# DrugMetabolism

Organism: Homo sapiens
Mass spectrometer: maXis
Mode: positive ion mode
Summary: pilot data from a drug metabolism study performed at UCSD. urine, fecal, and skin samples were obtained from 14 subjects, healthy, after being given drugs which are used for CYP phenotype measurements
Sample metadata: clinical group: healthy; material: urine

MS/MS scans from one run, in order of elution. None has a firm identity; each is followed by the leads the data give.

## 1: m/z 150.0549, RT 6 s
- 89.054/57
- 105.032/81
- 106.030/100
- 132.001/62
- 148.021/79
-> Likely formula C8H7NO2 ([M+H]+, ion C8H8NO2+).

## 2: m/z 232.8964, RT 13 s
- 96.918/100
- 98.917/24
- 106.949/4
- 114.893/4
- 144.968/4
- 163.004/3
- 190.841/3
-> Likely inorganic or metal-containing ion.

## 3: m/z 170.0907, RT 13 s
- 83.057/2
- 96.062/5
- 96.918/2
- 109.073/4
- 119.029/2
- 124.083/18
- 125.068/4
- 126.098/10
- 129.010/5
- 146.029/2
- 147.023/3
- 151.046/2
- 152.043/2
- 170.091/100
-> The ion is C7H12N3O2+. This scan alone may not settle the call.

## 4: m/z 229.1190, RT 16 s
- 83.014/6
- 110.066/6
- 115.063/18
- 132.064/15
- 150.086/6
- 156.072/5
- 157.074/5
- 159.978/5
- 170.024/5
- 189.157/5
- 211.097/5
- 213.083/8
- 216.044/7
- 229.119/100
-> Possibly a dimer of the ion at 115.063. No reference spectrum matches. No formula scored well. By mass alone: 132.064 C5H10NO3+, 83.014 C4H3O2+.

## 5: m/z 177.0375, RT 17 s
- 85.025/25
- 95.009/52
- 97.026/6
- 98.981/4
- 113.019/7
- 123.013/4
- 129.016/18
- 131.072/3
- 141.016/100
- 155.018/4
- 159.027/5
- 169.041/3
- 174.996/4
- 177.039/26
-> The ion is C6H9O6+. This scan alone may not settle the call.

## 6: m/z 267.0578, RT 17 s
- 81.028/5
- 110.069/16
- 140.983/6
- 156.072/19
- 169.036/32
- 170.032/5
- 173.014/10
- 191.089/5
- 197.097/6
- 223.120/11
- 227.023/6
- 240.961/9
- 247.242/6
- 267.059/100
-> The ion is C9H12N2NaO6+. Another ion of the same compound would help confirm this.

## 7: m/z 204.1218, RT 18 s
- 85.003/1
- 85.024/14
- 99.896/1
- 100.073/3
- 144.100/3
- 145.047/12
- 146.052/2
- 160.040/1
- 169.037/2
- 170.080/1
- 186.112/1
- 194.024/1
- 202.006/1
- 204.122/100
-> The ion is C9H18NO4+.

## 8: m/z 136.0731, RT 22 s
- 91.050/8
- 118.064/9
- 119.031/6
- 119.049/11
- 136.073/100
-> Ion formula probably C6H11NNaO+.

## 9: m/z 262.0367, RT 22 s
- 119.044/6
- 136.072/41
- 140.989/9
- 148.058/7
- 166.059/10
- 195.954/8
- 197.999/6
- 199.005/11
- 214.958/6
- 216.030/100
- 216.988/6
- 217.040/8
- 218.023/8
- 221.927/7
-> [M+H]+ of C9H11NO6S; best candidate, uncertain: tyrosine O-sulfate, NC(Cc1ccc(OS(=O)(=O)O)cc1)C(=O)O. Class: Carboxylic acids and derivatives.
Structure candidates for C9H11NO6S [M+H]+, most likely first: tyrosine O-sulfate, NC(Cc1ccc(OS(=O)(=O)O)cc1)C(=O)O 70%; not listed 30%
Annotated peaks: 199.005 C8H7O4S+ (CH5NO2 lost); 216.030 C8H10NO4S+ (CH2O2 lost)

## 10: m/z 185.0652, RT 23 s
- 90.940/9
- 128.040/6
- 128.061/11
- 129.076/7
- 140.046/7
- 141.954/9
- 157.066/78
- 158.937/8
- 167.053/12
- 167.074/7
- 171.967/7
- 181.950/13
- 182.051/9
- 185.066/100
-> The ion is C6H9N4O3+. This scan alone may not settle the call.

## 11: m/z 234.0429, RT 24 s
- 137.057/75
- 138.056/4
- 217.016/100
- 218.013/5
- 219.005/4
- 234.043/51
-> The ion is C8H12NO5S+. Class: Organic sulfuric acids and derivatives. This scan alone may not settle the call.
Annotated peaks: 217.016 C8H9O5S+ (NH3 lost); 234.043 precursor

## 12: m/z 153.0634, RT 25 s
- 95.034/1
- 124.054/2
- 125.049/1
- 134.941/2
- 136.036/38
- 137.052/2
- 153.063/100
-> Ion formula probably C5H10N2NaO2+. This scan alone may not settle the call.
Annotated peaks: 136.036 C5H7NNaO2+ (NH3 lost); 153.063 precursor

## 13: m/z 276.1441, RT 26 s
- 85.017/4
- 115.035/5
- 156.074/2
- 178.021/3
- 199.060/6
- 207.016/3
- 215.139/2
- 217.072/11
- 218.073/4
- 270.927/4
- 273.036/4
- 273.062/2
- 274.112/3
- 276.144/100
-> Ion formula probably C12H22NO6+. This scan alone may not settle the call.

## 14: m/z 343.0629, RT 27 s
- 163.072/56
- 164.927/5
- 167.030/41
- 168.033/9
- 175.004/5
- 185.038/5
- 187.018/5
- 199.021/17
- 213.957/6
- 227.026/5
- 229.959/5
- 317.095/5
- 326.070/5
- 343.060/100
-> Ion formula probably C12H16NaO10+. This scan alone may not settle the call.
Annotated peaks: 163.072 C8H12NaO2+ (C4H4O8 lost); 167.030 C6H8NaO4+ (C6H8O6 lost); 199.021 C6H8NaO6+ (C6H8O4 lost); 343.060 precursor

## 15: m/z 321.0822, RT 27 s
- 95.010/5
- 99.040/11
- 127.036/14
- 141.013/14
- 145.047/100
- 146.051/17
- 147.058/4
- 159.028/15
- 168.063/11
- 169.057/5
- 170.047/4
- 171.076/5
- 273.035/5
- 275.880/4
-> Likely formula C12H16O10 ([M+H]+, ion C12H17O10+). Some main peaks are unassigned, so the spectrum may be mixed.

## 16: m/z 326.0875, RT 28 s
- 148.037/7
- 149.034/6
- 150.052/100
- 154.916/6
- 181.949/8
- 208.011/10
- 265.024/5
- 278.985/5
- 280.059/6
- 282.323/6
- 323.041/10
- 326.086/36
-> The ion is C14H16NO8+. Class: Organooxygen compounds. This scan alone may not settle the call.
Annotated peaks: 148.037 C8H6NO2+ (C6H10O6 lost); 326.086 precursor

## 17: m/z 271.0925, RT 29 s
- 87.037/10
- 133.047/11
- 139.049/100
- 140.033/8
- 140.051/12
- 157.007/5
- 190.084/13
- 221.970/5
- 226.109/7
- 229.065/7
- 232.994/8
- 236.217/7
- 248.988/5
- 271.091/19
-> Likely formula C11H14N2O6 ([M+H]+, ion C11H15N2O6+). This scan alone may not settle the call.
Structure candidates for C11H14N2O6 [M+H]+, most likely first: 1 Beta-ribofuranosylpyridin-4-one 3-carboxamide, NC(=O)c1cn(C2OC(CO)C(O)C2O)ccc1=O 13%; NC(=O)c1cccn(C2OC(CO)C(O)C2O)c1=O 5%; not listed 82%
Annotated peaks: 139.049 C6H7N2O2+ (C5H8O4 lost); 140.033 C6H6NO3+ (C5H9NO3 lost); 271.091 precursor

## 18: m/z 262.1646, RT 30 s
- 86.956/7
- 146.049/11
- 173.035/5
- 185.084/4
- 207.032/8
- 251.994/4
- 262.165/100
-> Ion formula probably C12H24NO5+. This scan alone may not settle the call.

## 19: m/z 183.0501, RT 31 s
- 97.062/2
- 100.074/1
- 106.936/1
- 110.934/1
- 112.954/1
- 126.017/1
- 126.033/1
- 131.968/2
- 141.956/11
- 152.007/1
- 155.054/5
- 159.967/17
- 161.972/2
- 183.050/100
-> Ion formula probably C6H7N4O3+. This scan alone may not settle the call.

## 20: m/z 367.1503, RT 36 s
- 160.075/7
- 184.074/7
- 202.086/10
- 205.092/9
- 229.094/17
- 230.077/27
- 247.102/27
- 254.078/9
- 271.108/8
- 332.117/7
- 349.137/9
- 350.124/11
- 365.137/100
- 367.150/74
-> The ion is C17H23N2O7+. This scan alone may not settle the call.

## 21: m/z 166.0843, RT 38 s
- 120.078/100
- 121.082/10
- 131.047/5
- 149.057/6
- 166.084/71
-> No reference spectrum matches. Ranked ion formulas (unconfirmed): C7H13NNaO2+ 0.13. Mass differences fit CH2O2 to 120.078.

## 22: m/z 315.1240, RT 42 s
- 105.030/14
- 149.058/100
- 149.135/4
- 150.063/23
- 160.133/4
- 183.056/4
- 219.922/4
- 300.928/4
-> Likely Diethylene glycol dibenzoate, O=C(OCCOCCOC(=O)c1ccccc1)c1ccccc1 (C18H18O5, [M+H]+).
Structure candidates for C18H18O5 [M+H]+, most likely first: Diethylene glycol dibenzoate, O=C(OCCOCCOC(=O)c1ccccc1)c1ccccc1 88%; not listed 12%
Annotated peaks: 149.058 C9H9O2+ (C9H10O3 lost)

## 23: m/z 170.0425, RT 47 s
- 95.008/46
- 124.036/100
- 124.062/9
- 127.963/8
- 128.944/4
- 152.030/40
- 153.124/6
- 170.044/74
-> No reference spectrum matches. Ranked ion formulas (unconfirmed): C5H9NNaO4+ 0.51. The first would be C5H9NO4 as [M+Na]+. Under C5H9NNaO4+: main product ions: 152.030 C5H7NNaO3+, 124.036 C4H7NNaO2+, 95.008 C3H4NaO2+. Mass differences fit H2O to 152.030, CH2O2 to 124.036.

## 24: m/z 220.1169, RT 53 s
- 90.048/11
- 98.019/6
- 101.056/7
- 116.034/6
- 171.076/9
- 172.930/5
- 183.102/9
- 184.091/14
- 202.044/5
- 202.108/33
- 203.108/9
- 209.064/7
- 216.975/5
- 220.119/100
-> The ion is C9H18NO5+. This scan alone may not settle the call.

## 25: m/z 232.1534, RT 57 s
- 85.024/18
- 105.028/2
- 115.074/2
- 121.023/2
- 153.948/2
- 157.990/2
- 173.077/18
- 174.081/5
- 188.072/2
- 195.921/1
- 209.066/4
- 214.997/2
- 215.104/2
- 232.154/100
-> The ion is C11H22NO4+. This scan alone may not settle the call.

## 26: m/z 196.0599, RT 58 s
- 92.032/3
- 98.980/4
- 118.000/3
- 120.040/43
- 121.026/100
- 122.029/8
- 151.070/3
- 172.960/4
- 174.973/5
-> The ion is C9H10NO4+. This scan alone may not settle the call. Some main peaks are unassigned, so the spectrum may be mixed.

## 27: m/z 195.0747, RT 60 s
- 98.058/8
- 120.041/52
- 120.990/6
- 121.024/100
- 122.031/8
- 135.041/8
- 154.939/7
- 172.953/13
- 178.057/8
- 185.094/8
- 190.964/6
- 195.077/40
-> The ion is C9H11N2O3+. This scan alone may not settle the call. Some main peaks are unassigned, so the spectrum may be mixed.

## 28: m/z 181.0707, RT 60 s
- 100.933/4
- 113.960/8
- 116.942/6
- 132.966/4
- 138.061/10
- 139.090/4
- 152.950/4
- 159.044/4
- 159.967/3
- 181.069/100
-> The ion is C7H9N4O2+. This scan alone may not settle the call.

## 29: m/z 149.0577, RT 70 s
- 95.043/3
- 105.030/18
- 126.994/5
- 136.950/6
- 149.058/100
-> Ion formula probably C7H10NaO2+. This scan alone may not settle the call.
Annotated peaks: 105.030 C5H6NaO+ (C2H4O lost); 149.058 precursor
